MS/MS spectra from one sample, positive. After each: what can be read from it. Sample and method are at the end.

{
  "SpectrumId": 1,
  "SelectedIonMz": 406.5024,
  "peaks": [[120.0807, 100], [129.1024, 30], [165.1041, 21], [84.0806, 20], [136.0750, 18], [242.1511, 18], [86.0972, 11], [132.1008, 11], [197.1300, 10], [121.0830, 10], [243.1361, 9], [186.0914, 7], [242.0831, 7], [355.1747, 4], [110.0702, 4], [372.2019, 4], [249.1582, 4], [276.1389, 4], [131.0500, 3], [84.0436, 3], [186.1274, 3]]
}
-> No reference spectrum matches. No confident formula. Small ions: 129.1024 C6H13N2O+, 86.0972 C5H12N+, 84.0806 C5H10N+. Often a marker: 84.0806 (lysine or pipecolate immonium); isomers are possible. RT 203 s.

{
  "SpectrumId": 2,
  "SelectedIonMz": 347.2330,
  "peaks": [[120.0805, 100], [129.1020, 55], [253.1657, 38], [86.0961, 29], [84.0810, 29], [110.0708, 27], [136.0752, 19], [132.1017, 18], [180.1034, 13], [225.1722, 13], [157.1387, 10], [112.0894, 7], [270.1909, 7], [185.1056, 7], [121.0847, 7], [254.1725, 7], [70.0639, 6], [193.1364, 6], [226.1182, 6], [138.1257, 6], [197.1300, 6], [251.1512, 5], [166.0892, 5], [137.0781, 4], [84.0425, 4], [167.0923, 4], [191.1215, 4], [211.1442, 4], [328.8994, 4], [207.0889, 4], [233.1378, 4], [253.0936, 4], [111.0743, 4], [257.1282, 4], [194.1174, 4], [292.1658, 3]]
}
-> Tentative composition C20H31N2O3+. (p = 0.61). RT 205 s.

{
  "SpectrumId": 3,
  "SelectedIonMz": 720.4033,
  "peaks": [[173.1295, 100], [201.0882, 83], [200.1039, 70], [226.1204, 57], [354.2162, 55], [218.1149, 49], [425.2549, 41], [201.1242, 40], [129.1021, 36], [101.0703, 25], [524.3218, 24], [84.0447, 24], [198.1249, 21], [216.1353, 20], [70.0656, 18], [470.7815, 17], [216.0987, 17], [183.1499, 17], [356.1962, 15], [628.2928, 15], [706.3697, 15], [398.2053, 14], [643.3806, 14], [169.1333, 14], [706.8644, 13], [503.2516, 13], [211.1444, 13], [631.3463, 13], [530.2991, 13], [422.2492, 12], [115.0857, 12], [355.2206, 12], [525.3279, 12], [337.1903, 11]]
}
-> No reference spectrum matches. No confident formula. Small ions: 129.1021 C6H13N2O+, 115.0857 C5H11N2O+, 101.0703 C4H9N2O+, 84.0447 C4H6NO+, 70.0656 C4H8N+. Often a marker: 84.0447 (glutamate or glutamine fragment), 70.0656 (proline immonium); isomers are possible. RT 211 s.

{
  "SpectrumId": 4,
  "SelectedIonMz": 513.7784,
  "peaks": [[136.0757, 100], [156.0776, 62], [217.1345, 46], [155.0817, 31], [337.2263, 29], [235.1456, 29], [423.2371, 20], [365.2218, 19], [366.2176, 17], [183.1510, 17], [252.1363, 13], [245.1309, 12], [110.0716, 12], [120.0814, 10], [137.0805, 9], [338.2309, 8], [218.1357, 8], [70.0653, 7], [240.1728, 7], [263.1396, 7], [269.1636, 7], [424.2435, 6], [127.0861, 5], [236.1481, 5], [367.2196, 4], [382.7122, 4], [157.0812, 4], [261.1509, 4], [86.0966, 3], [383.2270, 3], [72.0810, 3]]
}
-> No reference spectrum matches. No confident formula. Small ions: 136.0757 C8H10NO+, 70.0653 C4H8N+. Often a marker: 136.0757 (tyrosine immonium); isomers are possible. RT 212 s.

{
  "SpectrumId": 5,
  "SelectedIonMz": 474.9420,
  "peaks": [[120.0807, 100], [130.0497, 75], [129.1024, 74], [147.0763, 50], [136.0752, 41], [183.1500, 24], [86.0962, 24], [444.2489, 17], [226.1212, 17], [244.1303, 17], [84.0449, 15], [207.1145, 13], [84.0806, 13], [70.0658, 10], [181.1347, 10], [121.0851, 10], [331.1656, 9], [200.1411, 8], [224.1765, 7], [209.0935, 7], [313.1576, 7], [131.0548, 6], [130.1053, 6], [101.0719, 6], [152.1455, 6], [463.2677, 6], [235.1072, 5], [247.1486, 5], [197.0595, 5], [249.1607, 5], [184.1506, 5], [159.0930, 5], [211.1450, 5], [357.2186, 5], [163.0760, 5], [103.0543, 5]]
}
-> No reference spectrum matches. No confident formula. Small ions: 130.0497 C5H8NO3+, 129.1024 C6H13N2O+, 86.0962 C5H12N+, 84.0806 C5H10N+, 84.0449 C4H6NO+. Often a marker: 86.0962 (leucine or isoleucine immonium); isomers are possible. RT 212 s.

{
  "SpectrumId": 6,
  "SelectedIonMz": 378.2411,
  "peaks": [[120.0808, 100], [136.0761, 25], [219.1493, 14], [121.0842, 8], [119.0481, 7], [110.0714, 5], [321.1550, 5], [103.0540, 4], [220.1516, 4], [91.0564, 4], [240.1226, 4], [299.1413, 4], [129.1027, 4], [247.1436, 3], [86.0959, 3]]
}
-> Likely formula C20H31N3O4 ([M+H]+, ion C20H32N3O4+). (p = 0.93). RT 215 s.
Possible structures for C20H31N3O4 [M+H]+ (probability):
- Phe-Val-Ile, CCC(C)C(NC(=O)C(NC(=O)C(N)Cc1ccccc1)C(C)C)C(=O)O 0.08
- Phe-Val-Leu, CC(C)CC(NC(=O)C(NC(=O)C(N)Cc1ccccc1)C(C)C)C(=O)O 0.05
- Phe-Ile-Val, CCC(C)C(NC(=O)C(N)Cc1ccccc1)C(=O)NC(C(=O)O)C(C)C 0.03
- something else 0.84

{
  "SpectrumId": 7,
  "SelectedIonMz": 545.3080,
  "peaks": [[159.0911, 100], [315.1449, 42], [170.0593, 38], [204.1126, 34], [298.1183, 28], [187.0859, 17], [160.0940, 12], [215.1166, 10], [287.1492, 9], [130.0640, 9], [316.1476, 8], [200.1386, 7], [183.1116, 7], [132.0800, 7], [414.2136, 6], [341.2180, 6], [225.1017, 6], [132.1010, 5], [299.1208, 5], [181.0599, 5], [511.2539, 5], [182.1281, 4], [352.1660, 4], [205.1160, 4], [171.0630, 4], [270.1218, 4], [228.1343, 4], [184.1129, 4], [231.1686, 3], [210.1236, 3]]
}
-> Likely formula C27H40N6O6 ([M+H]+, ion C27H41N6O6+). A better scan would help confirm this. (p = 0.83). RT 220 s.
Possible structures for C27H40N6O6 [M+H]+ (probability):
- CC(C)CC(NC(=O)C(NC(=O)C(CCC(N)=O)NC(=O)C(N)Cc1c[nH]c2ccccc12)C(C)C)C(=O)O (in silico) 0.10
- CCC(C)C(NC(=O)C(NC(=O)C(CCC(N)=O)NC(=O)C(N)Cc1c[nH]c2ccccc12)C(C)C)C(=O)O (in silico) 0.05
- something else 0.85

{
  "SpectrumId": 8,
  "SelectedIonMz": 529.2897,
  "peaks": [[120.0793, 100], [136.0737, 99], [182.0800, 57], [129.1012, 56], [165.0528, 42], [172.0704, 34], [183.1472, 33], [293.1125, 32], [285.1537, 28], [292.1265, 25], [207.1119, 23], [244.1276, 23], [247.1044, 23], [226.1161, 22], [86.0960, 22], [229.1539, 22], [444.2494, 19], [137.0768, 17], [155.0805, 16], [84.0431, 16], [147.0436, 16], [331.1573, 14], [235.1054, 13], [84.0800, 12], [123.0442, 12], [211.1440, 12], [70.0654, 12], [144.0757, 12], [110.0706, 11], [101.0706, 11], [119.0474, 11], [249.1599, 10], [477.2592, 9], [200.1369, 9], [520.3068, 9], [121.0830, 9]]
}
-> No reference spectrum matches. No confident formula. Small ions: 123.0442 C7H7O2+, 101.0706 C4H9N2O+, 86.0960 C5H12N+, 84.0800 C5H10N+, 70.0654 C4H8N+. Often a marker: 86.0960 (leucine or isoleucine immonium); isomers are possible. RT 223 s.

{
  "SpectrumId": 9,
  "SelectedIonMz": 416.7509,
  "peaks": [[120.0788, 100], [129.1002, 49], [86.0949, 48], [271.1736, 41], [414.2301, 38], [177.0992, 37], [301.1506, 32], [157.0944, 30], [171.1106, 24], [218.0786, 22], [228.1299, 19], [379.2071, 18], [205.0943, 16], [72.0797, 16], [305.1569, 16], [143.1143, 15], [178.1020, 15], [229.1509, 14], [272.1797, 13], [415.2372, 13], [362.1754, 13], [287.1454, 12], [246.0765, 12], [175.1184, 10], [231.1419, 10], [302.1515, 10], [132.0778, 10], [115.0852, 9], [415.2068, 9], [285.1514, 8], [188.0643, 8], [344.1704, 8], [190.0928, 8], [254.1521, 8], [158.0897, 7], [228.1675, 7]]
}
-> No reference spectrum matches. No confident formula. Small ions: 115.0852 C5H11N2O+, 86.0949 C5H12N+, 72.0797 C4H10N+. Often a marker: 86.0949 (leucine or isoleucine immonium); isomers are possible. RT 229 s.

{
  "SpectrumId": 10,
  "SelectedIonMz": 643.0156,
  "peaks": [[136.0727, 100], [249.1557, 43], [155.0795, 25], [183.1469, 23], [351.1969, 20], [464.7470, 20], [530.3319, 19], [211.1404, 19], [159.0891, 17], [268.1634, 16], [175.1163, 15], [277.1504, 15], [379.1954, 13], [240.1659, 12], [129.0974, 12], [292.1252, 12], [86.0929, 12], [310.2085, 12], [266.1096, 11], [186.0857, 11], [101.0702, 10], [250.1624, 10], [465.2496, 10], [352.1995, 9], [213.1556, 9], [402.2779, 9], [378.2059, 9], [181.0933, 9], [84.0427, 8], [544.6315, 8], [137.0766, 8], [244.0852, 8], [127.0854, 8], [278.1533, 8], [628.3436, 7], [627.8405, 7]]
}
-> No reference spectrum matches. No confident formula. Small ions: 101.0702 C4H9N2O+. RT 231 s.

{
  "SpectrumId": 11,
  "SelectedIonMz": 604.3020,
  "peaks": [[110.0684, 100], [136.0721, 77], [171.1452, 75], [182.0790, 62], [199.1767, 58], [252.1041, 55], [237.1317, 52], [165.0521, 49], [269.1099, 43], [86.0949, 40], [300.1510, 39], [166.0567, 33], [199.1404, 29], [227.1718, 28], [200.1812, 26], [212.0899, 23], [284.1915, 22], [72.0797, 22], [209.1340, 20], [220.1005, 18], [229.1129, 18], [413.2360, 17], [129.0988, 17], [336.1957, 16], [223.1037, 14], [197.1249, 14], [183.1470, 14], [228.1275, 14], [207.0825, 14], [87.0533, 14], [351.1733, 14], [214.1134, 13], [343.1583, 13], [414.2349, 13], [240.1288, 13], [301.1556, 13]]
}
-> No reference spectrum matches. No confident formula. Small ions: 86.0949 C5H12N+, 72.0797 C4H10N+. Often a marker: 86.0949 (leucine or isoleucine immonium); isomers are possible. RT 233 s.

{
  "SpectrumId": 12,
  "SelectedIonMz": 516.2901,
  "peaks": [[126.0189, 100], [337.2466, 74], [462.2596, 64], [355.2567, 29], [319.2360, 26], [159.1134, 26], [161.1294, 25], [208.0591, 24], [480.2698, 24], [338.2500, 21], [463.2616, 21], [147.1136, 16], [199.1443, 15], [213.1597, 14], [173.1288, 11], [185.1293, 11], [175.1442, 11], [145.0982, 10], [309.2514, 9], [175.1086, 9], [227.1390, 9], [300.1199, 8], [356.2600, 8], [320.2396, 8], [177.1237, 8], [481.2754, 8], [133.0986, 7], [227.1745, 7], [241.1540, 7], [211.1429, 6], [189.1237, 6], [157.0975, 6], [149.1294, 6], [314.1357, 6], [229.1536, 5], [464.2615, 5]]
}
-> Tentative composition C26H44NO7S+. The selected precursor is its M+2 isotope peak. (p = 0.54). RT 238 s.

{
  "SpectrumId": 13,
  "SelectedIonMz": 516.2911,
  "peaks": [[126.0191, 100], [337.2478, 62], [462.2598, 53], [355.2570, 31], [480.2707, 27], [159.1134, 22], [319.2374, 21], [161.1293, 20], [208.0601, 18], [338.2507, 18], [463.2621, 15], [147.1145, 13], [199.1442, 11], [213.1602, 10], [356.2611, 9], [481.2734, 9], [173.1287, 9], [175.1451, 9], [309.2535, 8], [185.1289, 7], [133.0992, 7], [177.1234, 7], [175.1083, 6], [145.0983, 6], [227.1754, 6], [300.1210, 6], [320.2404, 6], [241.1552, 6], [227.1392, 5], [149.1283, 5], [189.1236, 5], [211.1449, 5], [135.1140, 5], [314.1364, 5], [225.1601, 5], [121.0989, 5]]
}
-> Tentative composition C26H44NO7S+. The selected precursor is its M+2 isotope peak. RT 241 s.

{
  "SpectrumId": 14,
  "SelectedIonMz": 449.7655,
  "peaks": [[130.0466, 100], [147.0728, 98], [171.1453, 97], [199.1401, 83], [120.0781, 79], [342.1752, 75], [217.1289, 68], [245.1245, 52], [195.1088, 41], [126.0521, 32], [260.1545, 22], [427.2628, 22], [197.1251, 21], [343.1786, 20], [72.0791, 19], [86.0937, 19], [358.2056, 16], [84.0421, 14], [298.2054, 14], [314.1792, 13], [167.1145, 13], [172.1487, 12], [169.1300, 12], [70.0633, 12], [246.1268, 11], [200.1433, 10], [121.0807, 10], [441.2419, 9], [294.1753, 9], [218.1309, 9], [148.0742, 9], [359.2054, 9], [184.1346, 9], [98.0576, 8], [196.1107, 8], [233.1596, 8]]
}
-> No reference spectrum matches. No confident formula. Small ions: 72.0791 C4H10N+. RT 243 s.

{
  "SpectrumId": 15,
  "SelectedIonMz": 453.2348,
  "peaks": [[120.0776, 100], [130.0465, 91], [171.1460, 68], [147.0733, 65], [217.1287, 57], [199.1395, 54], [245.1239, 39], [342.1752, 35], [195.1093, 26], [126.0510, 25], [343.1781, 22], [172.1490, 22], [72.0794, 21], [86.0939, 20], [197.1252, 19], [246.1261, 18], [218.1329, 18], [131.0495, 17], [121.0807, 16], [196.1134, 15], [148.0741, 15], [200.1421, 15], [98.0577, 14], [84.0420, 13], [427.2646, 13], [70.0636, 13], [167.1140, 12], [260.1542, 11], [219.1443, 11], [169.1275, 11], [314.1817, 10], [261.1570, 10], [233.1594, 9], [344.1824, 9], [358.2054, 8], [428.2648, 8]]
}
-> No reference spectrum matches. No confident formula. Small ions: 72.0794 C4H10N+, 70.0636 C4H8N+. RT 244 s.

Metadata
Sample origin: Mus musculus
MS platform: impact
Study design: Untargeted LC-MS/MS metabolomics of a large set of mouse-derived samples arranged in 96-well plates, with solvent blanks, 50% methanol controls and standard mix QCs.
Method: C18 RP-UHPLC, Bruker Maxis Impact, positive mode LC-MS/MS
